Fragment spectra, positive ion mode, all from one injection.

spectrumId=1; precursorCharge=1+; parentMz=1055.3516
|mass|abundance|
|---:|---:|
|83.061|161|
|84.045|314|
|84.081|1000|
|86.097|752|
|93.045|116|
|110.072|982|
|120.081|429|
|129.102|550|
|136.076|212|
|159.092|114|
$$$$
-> Fragments with one fitting formula: 159.092 C10H11N2+, 120.081 C8H10N+, 110.072 C5H8N3+, 93.045 C5H5N2+, 86.097 C5H12N+, 84.081 C5H10N+, 84.045 C4H6NO+, 83.061 C4H7N2+. Possible markers: 120.081 (phenylalanine immonium), 110.072 (histidine immonium), 86.097 (leucine or isoleucine immonium). Retention time: 2.5 min.

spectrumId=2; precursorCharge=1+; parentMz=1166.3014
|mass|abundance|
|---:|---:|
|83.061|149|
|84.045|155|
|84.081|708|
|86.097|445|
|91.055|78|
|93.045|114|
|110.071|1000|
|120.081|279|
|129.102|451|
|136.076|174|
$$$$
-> Fragments with one fitting formula: 120.081 C8H10N+, 110.071 C5H8N3+, 93.045 C5H5N2+, 91.055 C7H7+, 86.097 C5H12N+, 84.081 C5H10N+, 84.045 C4H6NO+, 83.061 C4H7N2+. Possible markers: 120.081 (phenylalanine immonium), 110.071 (histidine immonium), 86.097 (leucine or isoleucine immonium). Retention time: 2.4 min.

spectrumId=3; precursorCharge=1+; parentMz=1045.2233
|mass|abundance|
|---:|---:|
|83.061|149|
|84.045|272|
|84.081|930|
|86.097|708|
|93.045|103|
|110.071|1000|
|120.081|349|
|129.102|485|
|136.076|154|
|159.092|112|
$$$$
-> Fragments with one fitting formula: 159.092 C10H11N2+, 120.081 C8H10N+, 110.071 C5H8N3+, 93.045 C5H5N2+, 86.097 C5H12N+, 84.081 C5H10N+, 84.045 C4H6NO+, 83.061 C4H7N2+. Possible markers: 120.081 (phenylalanine immonium), 110.071 (histidine immonium), 86.097 (leucine or isoleucine immonium). Retention time: 2.5 min.

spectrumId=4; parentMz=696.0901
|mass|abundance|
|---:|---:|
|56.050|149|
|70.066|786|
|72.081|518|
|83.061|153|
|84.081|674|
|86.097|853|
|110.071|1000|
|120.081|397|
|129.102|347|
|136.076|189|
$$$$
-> Fragments with one fitting formula: 120.081 C8H10N+, 110.071 C5H8N3+, 86.097 C5H12N+, 84.081 C5H10N+, 83.061 C4H7N2+, 72.081 C4H10N+, 70.066 C4H8N+, 56.050 C3H6N+. Possible markers: 120.081 (phenylalanine immonium), 110.071 (histidine immonium), 86.097 (leucine or isoleucine immonium). Retention time: 2.4 min.

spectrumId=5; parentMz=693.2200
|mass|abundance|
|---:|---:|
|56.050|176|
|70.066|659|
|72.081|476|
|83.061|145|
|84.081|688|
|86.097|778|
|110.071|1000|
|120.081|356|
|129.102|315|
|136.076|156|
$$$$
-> Fragments with one fitting formula: 120.081 C8H10N+, 110.071 C5H8N3+, 86.097 C5H12N+, 84.081 C5H10N+, 83.061 C4H7N2+, 72.081 C4H10N+, 70.066 C4H8N+, 56.050 C3H6N+. Possible markers: 120.081 (phenylalanine immonium), 110.071 (histidine immonium), 86.097 (leucine or isoleucine immonium). Retention time: 2.5 min.

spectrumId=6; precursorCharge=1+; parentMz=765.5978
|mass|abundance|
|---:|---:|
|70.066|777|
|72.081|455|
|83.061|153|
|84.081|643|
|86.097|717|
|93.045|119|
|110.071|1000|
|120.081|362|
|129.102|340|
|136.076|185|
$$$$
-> Fragments with one fitting formula: 120.081 C8H10N+, 110.071 C5H8N3+, 93.045 C5H5N2+, 86.097 C5H12N+, 84.081 C5H10N+, 83.061 C4H7N2+, 72.081 C4H10N+, 70.066 C4H8N+. Possible markers: 120.081 (phenylalanine immonium), 110.071 (histidine immonium), 86.097 (leucine or isoleucine immonium). Retention time: 2.4 min.

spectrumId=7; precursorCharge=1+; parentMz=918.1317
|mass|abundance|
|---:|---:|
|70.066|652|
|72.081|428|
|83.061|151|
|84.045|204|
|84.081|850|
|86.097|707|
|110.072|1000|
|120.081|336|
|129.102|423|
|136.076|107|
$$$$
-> Fragments with one fitting formula: 120.081 C8H10N+, 110.072 C5H8N3+, 86.097 C5H12N+, 84.081 C5H10N+, 84.045 C4H6NO+, 83.061 C4H7N2+, 72.081 C4H10N+, 70.066 C4H8N+. Possible markers: 120.081 (phenylalanine immonium), 110.072 (histidine immonium), 86.097 (leucine or isoleucine immonium). Retention time: 2.5 min.

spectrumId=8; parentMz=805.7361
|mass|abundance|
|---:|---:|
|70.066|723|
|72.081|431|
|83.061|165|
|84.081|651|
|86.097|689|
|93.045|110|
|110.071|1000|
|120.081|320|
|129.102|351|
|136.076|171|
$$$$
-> Fragments with one fitting formula: 120.081 C8H10N+, 110.071 C5H8N3+, 93.045 C5H5N2+, 86.097 C5H12N+, 84.081 C5H10N+, 83.061 C4H7N2+, 72.081 C4H10N+, 70.066 C4H8N+. Possible markers: 120.081 (phenylalanine immonium), 110.071 (histidine immonium), 86.097 (leucine or isoleucine immonium). Retention time: 2.4 min.

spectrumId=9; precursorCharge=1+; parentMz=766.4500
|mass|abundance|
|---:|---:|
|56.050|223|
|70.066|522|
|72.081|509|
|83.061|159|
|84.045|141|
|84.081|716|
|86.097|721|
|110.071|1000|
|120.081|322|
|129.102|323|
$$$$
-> Fragments with one fitting formula: 120.081 C8H10N+, 110.071 C5H8N3+, 86.097 C5H12N+, 84.081 C5H10N+, 84.045 C4H6NO+, 83.061 C4H7N2+, 72.081 C4H10N+, 70.066 C4H8N+, 56.050 C3H6N+. Possible markers: 120.081 (phenylalanine immonium), 110.071 (histidine immonium), 86.097 (leucine or isoleucine immonium). Retention time: 2.5 min.

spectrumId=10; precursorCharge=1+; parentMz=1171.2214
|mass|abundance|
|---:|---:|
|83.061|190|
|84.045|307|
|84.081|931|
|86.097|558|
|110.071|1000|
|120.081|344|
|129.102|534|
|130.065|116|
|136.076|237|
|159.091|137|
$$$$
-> Fragments with one fitting formula: 159.091 C10H11N2+, 130.065 C9H8N+, 120.081 C8H10N+, 110.071 C5H8N3+, 86.097 C5H12N+, 84.081 C5H10N+, 84.045 C4H6NO+, 83.061 C4H7N2+. Possible markers: 120.081 (phenylalanine immonium), 110.071 (histidine immonium), 86.097 (leucine or isoleucine immonium). Retention time: 2.4 min.

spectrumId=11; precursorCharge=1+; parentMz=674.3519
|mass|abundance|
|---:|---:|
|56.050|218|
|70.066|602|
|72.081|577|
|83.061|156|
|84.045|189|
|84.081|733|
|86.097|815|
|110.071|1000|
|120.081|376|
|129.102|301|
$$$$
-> Fragments with one fitting formula: 120.081 C8H10N+, 110.071 C5H8N3+, 86.097 C5H12N+, 84.081 C5H10N+, 84.045 C4H6NO+, 83.061 C4H7N2+, 72.081 C4H10N+, 70.066 C4H8N+, 56.050 C3H6N+. Possible markers: 120.081 (phenylalanine immonium), 110.071 (histidine immonium), 86.097 (leucine or isoleucine immonium). Retention time: 2.5 min.

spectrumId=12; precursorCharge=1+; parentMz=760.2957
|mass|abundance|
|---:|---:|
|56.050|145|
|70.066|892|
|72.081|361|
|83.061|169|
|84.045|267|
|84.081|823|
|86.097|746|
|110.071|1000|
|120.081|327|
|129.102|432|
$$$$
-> Fragments with one fitting formula: 120.081 C8H10N+, 110.071 C5H8N3+, 86.097 C5H12N+, 84.081 C5H10N+, 84.045 C4H6NO+, 83.061 C4H7N2+, 72.081 C4H10N+, 70.066 C4H8N+, 56.050 C3H6N+. Possible markers: 120.081 (phenylalanine immonium), 110.071 (histidine immonium), 86.097 (leucine or isoleucine immonium). Retention time: 2.4 min.

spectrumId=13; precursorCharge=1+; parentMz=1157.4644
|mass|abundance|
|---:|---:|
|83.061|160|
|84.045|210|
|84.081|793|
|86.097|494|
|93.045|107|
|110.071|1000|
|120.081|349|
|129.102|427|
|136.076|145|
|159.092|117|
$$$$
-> Fragments with one fitting formula: 159.092 C10H11N2+, 120.081 C8H10N+, 110.071 C5H8N3+, 93.045 C5H5N2+, 86.097 C5H12N+, 84.081 C5H10N+, 84.045 C4H6NO+, 83.061 C4H7N2+. Possible markers: 120.081 (phenylalanine immonium), 110.071 (histidine immonium), 86.097 (leucine or isoleucine immonium). Retention time: 2.5 min.

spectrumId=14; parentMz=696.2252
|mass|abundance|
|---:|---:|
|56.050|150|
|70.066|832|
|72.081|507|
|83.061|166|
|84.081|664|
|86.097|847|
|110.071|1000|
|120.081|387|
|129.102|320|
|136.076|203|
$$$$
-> Fragments with one fitting formula: 120.081 C8H10N+, 110.071 C5H8N3+, 86.097 C5H12N+, 84.081 C5H10N+, 83.061 C4H7N2+, 72.081 C4H10N+, 70.066 C4H8N+, 56.050 C3H6N+. Possible markers: 120.081 (phenylalanine immonium), 110.071 (histidine immonium), 86.097 (leucine or isoleucine immonium). Retention time: 2.4 min.

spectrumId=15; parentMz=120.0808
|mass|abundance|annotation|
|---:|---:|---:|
|56.050|334|C3H6N+ (loss of C5H4)|
|67.983|25||
|74.061|532||
|91.055|63|C7H7+ (loss of CH3N)|
|92.058|34||
|93.070|103|C7H9+ (loss of HCN)|
|102.055|146||
|103.055|502|C8H7+ (loss of NH3)|
|112.988|23||
|120.081|1000|precursor|
$$$$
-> Ion formula C8H10N+; adduct and structure open. (p = 1.00). Retention time: 0.2 min.

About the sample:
Sample origin: Golden Syrian hamster
Mass spectrometer: Q Exactive Plus
This injection: health: infected with Leishmania donovani; treatment: antibiotics; material: spleen; method: C8 column, positive mode, Q Exactive Plus
Title: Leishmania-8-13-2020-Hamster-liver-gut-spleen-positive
